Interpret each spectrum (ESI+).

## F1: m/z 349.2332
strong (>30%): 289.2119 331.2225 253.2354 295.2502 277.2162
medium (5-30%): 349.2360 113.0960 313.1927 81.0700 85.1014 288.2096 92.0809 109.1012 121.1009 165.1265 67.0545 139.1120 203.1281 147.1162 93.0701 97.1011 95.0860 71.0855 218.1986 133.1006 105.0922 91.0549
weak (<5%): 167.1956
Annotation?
Precursor loses H2O to 331.2225, C2H4O2 to 289.2119. Small ions: 147.1162 C11H15+, 139.1120 C9H15O+, 133.1006 C10H13+, 121.1009 C9H13+, 113.0960 C7H13O+, 109.1012 C8H13+, 97.1011 C7H13+, 95.0860 C7H11+, 93.0701 C7H9+, 85.1014 C6H13+, 81.0700 C6H9+, 71.0855 C5H11+, 67.0545 C5H7+. It comes off at 862 s.

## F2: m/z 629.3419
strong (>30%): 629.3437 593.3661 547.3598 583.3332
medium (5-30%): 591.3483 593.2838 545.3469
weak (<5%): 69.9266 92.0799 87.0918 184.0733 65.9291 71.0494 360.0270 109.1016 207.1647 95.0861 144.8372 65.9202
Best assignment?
Precursor loses HCl to 593.3661. Small ions: 87.0918 C4H11N2+. It comes off at 848 s.

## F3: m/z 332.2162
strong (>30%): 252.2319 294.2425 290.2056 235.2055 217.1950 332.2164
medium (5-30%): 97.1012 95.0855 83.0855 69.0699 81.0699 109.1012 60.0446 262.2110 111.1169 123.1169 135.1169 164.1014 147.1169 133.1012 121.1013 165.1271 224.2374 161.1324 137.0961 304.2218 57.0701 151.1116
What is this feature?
Precursor loses CO to 304.2218, C2H2O to 290.2056. Small ions: 165.1271 C11H17O+, 161.1324 C12H17+, 151.1116 C10H15O+, 147.1169 C11H15+, 137.0961 C9H13O+, 135.1169 C10H15+, 133.1012 C10H13+, 123.1169 C9H15+, 121.1013 C9H13+, 111.1169 C8H15+, 109.1012 C8H13+, 97.1012 C7H13+, 95.0855 C7H11+, 83.0855 C6H11+, 81.0699 C6H9+, 69.0699 C5H9+, 60.0446 C2H6NO+, 57.0701 C4H9+. It comes off at 857 s.

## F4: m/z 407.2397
strong (>30%): 407.2399 [precursor] 335.2191 [C18H32NaO4+]
medium (5-30%): 317.2084 [C18H30NaO3+]
weak (<5%): 263.1545 354.1288 268.8950 142.0793 152.8395
Identity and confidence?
Tentative composition C21H36NaO6+. It comes off at 864 s.

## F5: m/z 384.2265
strong (>30%): 326.2688 [C19H36NO3+] 348.2506 [C19H35NNaO3+]
medium (5-30%): 284.2578 [C17H34NO2+] 60.0446 [C2H6NO+] 249.2208 [C17H29O+] 384.2282 [precursor] 106.0862 [C4H12NO2+] 266.2478 [C17H32NO+] 184.0736
weak (<5%): 128.1432 [C8H18N+] 324.1667 366.2989 92.0801 326.2293 348.2071 83.0855 348.2940 88.0759 308.2591 97.1013 230.1617 257.2087 162.8287 85.0057
Best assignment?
Tentative composition C19H36ClNNaO3+. It comes off at 865 s.

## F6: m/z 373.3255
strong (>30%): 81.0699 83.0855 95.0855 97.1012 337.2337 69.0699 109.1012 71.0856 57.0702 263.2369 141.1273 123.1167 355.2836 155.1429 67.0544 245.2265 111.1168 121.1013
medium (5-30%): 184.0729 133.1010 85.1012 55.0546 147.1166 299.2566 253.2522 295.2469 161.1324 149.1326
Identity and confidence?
Small ions: 161.1324 C12H17+, 155.1429 C10H19O+, 149.1326 C11H17+, 147.1166 C11H15+, 141.1273 C9H17O+, 133.1010 C10H13+, 123.1167 C9H15+, 121.1013 C9H13+, 111.1168 C8H15+, 109.1012 C8H13+, 97.1012 C7H13+, 95.0855 C7H11+, 85.1012 C6H13+, 83.0855 C6H11+, 81.0699 C6H9+, 71.0856 C5H11+, 69.0699 C5H9+, 67.0544 C5H7+, 57.0702 C4H9+, 55.0546 C4H7+. It comes off at 846 s.

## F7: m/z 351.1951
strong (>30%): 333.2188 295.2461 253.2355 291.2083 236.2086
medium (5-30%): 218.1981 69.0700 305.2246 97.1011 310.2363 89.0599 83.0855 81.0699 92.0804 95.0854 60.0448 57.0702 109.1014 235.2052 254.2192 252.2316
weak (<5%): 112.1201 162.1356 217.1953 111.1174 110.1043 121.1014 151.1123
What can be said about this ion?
Small ions: 109.1014 C8H13+, 97.1011 C7H13+, 95.0854 C7H11+, 89.0599 C4H9O2+, 83.0855 C6H11+, 81.0699 C6H9+, 69.0700 C5H9+, 60.0448 C2H6NO+, 57.0702 C4H9+. It comes off at 858 s.

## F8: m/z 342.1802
strong (>30%): 306.2037 [C16H29NNaO3+]
medium (5-30%): 284.2220 [C16H30NO3+] 342.1816 [precursor]
weak (<5%): 242.2114 [C14H28NO2+] 224.2011 [C14H26NO+] 60.0446
Identity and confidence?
Tentative composition C16H30ClNNaO3+. It comes off at 848 s.

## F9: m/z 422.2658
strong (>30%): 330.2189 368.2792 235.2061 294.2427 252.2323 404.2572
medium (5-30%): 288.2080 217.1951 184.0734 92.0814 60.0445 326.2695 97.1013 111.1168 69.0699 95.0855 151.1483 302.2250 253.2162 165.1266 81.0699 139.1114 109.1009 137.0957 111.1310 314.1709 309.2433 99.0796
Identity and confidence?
Small ions: 151.1483 C11H19+, 139.1114 C9H15O+, 137.0957 C9H13O+, 111.1168 C8H15+, 109.1009 C8H13+, 97.1013 C7H13+, 95.0855 C7H11+, 81.0699 C6H9+, 69.0699 C5H9+, 60.0445 C2H6NO+. It comes off at 848 s.

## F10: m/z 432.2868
strong (>30%): 396.3112 [C23H42NO4+] 280.2641 [C18H34NO+] 358.2504 [C20H37ClNO2+] 322.2747 [C20H36NO2+] 316.2398 [C18H35ClNO+]
medium (5-30%): 263.2368 [C18H31O+] 374.2455 [C20H37ClNO3+] 354.2994 [C21H40NO3+] 360.2527 97.1012 [C7H13+] 245.2259 432.2894 [precursor] 360.2195 95.0854 [C7H11+] 60.0446 [C2H6NO+] 83.0855 [C6H11+] 298.2758 109.1011 [C8H13+] 396.2318 350.2386 69.0700 [C5H9+] 81.0700 [C6H9+] 311.2949 [C20H39O2+] 147.1165 [C11H15+] 184.0736 [C6H15ClNO3+] 390.2761 [C21H41ClNO3+] 111.1169 [C8H15+] 67.0543 [C5H7+]
Identity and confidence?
Tentative composition C23H43ClNO4+. It comes off at 869 s.

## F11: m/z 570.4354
strong (>30%): 489.3574 [C30H49O5+] 471.3463 [C30H47O4+] 221.1533 [C14H21O2+] 507.3654 407.2787 155.1066 [C9H15O2+] 453.3364 [C30H45O3+]
medium (5-30%): 211.1689 [C13H23O2+] 165.1275 [C11H17O+] 193.1584 [C13H21O+] 319.2274 127.1118 [C8H15O+] 183.1380 [C11H19O2+] 239.1651 [C14H23O3+] 570.4365 [precursor] 435.3228 143.1072 [C8H15O2+] 237.1473 184.0739 [C9H12O4+•] 92.0790 227.1650 [C13H23O3+] 323.2215 [C19H31O4+] 109.1012 [C8H13+] 403.2841 125.0962 [C8H13O+] 147.1167 [C11H15+] 249.1856 [C16H25O2+] 389.2686
Which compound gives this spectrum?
Likely formula C32H56O7 ([M+NH4]+, ion C32H60NO7+). It comes off at 880 s.

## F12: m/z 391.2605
strong (>30%): 391.2626 [precursor] 137.0458
medium (5-30%): 83.0855 [C6H11+] 263.2373 [C18H31O+] 69.0700 [C5H9+] 95.0854 [C7H11+] 81.0698 [C6H9+] 97.1014 [C7H13+] 245.2278 109.1013 [C8H13+] 123.1170 [C9H15+] 317.2092 71.0856 [C5H11+] 141.1276 [C9H17O+] 147.1170 [C11H15+] 119.0856 [C9H11+] 337.2734 [C21H37O3+] 133.1015 [C10H13+] 57.0338 [C3H5O+] 55.0546 [C4H7+] 301.2135 111.0807 [C7H11O+] 149.1320 [C11H17+] 135.1167 [C10H15+] 67.0543 [C5H7+] 179.1436 [C12H19O+] 121.1012 [C9H13+] 111.1171 [C8H15+]
Best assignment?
Tentative composition C22H40KO3+. This ion alone may not settle the call. It comes off at 877 s.

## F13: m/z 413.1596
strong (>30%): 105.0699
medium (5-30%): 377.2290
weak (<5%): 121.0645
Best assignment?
Formula candidates: C23H25O7+, score 0.83. Top candidate: [M+H]+ of C23H24O7. Under C23H25O7+: peaks explained: 121.0645 C8H9O+, 105.0699 C8H9+. It comes off at 851 s.

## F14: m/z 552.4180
strong (>30%): 132.1020 86.0963 [C5H12N+] 184.0733 [C5H15NO4P+]
medium (5-30%): 104.1070 [C5H14NO+]
weak (<5%): 534.3935 392.1191 398.3763 159.1162 95.0855 222.8067 148.1587 299.1835
Annotation?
Likely formula C32H58NO4P ([M+H]+, ion C32H59NO4P+). It comes off at 862 s.
Candidates for C32H58NO4P [M+H]+, with the chance of each: Cholesteryl-phosphorylcholine, CC(C)CCCC(C)C1CCC2C3CC=C4CC(OP(=O)([O-])OCC[N+](C)(C)C)CCC4(C)C3CCC12C 44%; other 56%

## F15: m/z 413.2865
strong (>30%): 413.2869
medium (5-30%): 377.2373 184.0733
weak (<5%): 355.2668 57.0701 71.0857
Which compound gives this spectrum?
Small ions: 71.0857 C5H11+, 57.0701 C4H9+. It comes off at 847 s.

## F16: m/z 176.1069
strong (>30%): 117.0698 [C9H9+] 72.0444 [C3H6NO+]
medium (5-30%): 135.0667 176.1060 [precursor] 149.0823 136.0745 92.0801 126.1232
weak (<5%): 94.0654 [C6H8N+] 108.0561 111.9704 75.9421
Best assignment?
Likely formula C11H13NO ([M+H]+, ion C11H14NO+). It comes off at 851 s.

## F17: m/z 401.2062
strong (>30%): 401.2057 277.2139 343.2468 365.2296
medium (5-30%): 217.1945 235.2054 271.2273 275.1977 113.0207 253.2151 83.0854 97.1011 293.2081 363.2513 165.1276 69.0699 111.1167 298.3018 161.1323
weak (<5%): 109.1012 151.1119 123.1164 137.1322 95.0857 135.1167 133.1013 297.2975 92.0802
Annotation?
Precursor loses HCl to 365.2296. Small ions: 165.1276 C11H17O+, 161.1323 C12H17+, 151.1119 C10H15O+, 137.1322 C10H17+, 135.1167 C10H15+, 133.1013 C10H13+, 123.1164 C9H15+, 111.1167 C8H15+, 109.1012 C8H13+, 97.1011 C7H13+, 95.0857 C7H11+, 83.0854 C6H11+, 69.0699 C5H9+. It comes off at 868 s.

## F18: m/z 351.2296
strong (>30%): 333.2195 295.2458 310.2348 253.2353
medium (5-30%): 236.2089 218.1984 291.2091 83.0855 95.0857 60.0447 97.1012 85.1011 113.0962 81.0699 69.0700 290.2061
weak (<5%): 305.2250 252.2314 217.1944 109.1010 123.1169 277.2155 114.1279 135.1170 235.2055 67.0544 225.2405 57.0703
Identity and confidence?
Precursor loses H2O to 333.2195, C2H4O2 to 291.2091. Small ions: 113.0962 C7H13O+, 97.1012 C7H13+, 95.0857 C7H11+, 85.1011 C6H13+, 83.0855 C6H11+, 81.0699 C6H9+, 69.0700 C5H9+, 60.0447 C2H6NO+. It comes off at 855 s.

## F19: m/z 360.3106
strong (>30%): 280.2631 [C18H34NO+] 322.2732 319.2237 92.0787 263.2371 [C18H31O+]
medium (5-30%): 318.2397 97.1008 [C7H13+] 149.1330 [C11H17+] 245.2258 [C18H29+] 83.0855 [C6H11+] 69.0701 [C5H9+] 109.1010 [C8H13+] 95.0853 [C7H11+] 123.1173 [C9H15+] 184.0727 60.0447 [C2H6NO+] 283.9120 254.0121 167.0403 199.8927 137.1319 [C10H17+] 116.9322 91.0540 [C7H7+] 55.9755
What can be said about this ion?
Tentative composition C20H42NO4+. It comes off at 871 s.

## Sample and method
Sample origin: Homo sapiens
Method: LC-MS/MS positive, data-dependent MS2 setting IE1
Material: vaginal fluid
Data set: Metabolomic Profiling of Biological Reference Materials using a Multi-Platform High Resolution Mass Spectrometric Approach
Keywords: Metabolomics, Biofluid
MassIVE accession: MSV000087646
